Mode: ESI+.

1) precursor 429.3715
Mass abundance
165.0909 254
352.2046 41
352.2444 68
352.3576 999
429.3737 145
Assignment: Best ion formula, uncertain: C29H49O2+. A better scan would help confirm this. Much of the strong signal is not assigned to this ion. Eluted at 5.3 min.

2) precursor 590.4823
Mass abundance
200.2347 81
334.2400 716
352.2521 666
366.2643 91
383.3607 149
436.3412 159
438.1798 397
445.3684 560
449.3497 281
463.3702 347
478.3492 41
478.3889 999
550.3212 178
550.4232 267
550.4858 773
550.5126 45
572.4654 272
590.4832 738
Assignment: Best ion formula, uncertain: C33H68NO5S+. A better scan would help confirm this. Eluted at 5.0 min.

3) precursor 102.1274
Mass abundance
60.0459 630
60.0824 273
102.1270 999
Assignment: Best ion formula, uncertain: C6H16N+. Eluted at 5.2 min.

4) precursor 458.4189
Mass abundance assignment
57.0760 6
156.1383 40 C9H18NO+
174.1490 126 C9H20NO2+
325.3095 102 C21H41O2+ loss of C6H15NO2
423.3760 15
441.3983 9
458.4190 999 precursor
Assignment: Best ion formula, uncertain: C27H56NO4+. A better scan would help confirm this. Eluted at 5.1 min.

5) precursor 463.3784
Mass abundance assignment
125.0556 69
125.1322 110 C9H17+
127.0355 42
137.0615 43
139.0746 44 C8H11O2+
165.0553 111 C9H9O3+
167.0688 64
177.0914 95 C11H13O2+
179.0714 91 C10H11O3+
184.0707 134
193.1017 86 C15H13+
224.0865 74
391.2854 253 C24H39O4+ loss of C5H12
391.3047 122
403.3537 99
413.2671 480
417.3737 176 C28H49O2+ loss of CH2O2
427.3547 102 C29H47O2+ loss of 2 H2O
436.3429 103
445.3701 999 C29H49O3+ loss of H2O
449.3361 439
463.3805 778 precursor
Assignment: Ion C29H51O4+, likely [M+H]+ of C29H50O4; structure open. Eluted at 5.0 min.
Chance of each structure for C29H50O4 [M+H]+: Alpha-Tocospiro A, CC(=O)C1(O)C(C)=C(C)C(=O)C12CCC(C)(CCCC(C)CCCC(C)CCCC(C)C)O2 (0.23) | CC(=O)C12OC(C)(CCCC(C)CCCC(C)CCCC(C)C)CCC1(O)C(=O)C(C)=C2C (0.07) | not listed (0.70)

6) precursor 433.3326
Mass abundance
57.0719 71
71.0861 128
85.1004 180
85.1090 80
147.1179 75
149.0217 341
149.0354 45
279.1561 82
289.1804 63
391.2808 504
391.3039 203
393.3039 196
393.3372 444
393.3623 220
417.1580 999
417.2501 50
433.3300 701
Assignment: The ion is C27H45O4+. A better scan would help confirm this. Eluted at 5.2 min.

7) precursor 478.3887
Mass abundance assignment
88.1128 999 C5H14N+
413.2646 45
427.3620 40
436.3390 63
445.3642 83
445.3835 63
449.3321 114
463.3806 184
478.3899 439 precursor
Assignment: Best ion formula, uncertain: C29H52NO4+. A better scan would help confirm this. Eluted at 5.0 min.

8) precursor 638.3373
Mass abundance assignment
509.1853 125 C25H35O7P2+ loss of C8H19N
565.2458 138 C29H43O7P2+ loss of C4H11N
621.3094 999 C33H51O7P2+ loss of NH3
638.3332 187 precursor
Assignment: Best ion formula, uncertain: C33H54NO7P2+. Eluted at 5.0 min.
Chance of each structure for C33H50O7P2 [M+NH4]+: CC(C)(C)c1ccc(OP2OCC3(CO2)COP(=O)(Oc2ccc(C(C)(C)C)cc2C(C)(C)C)OC3)c(C(C)(C)C)c1 (0.39) | not listed (0.61)

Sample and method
Sample origin: Mus musculus
Treatment: maternal Western high-fat diet, no BPA
Time: 10 months
Material: plasma
Data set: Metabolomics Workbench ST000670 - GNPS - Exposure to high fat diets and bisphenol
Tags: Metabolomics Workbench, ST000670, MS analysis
